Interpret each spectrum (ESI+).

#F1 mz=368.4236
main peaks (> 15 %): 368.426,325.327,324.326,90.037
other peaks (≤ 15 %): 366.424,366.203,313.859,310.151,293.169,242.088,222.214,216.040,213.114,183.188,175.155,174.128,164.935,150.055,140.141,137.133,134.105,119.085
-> Ion formula probably C25H54N+. This scan alone may not settle the call. Much of the strong signal is not assigned to this ion. Elutes at 8.8 min.

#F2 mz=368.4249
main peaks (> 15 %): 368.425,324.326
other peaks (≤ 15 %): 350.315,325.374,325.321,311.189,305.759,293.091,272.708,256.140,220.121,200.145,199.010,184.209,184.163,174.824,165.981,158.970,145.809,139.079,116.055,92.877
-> Ion formula probably C25H54N+. Elutes at 12.0 min.

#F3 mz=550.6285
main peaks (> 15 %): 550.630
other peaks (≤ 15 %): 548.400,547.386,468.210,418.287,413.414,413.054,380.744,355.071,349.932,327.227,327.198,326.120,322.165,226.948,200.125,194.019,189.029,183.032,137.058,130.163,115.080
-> Ion formula probably C38H80N+. Elutes at 12.2 min.

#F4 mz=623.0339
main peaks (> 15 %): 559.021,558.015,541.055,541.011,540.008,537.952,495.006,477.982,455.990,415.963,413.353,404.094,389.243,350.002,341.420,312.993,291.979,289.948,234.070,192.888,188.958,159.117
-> Small ions: 159.117 C12H15+. Elutes at 1.7 min.

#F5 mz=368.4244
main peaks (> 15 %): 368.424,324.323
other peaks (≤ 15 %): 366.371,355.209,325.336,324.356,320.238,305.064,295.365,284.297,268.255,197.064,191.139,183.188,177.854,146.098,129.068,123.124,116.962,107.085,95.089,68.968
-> Ion formula probably C25H54N+. This scan alone may not settle the call. Elutes at 10.4 min.

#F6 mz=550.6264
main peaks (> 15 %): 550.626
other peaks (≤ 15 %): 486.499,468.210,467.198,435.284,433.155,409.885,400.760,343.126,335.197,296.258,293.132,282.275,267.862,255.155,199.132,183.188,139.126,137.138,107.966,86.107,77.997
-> Ion formula probably C38H80N+. This scan alone may not settle the call. Elutes at 10.7 min.

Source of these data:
Acquired on: maXis
Sample metadata: run type: blank
Title: CF Strains Todd Hewitt Agar
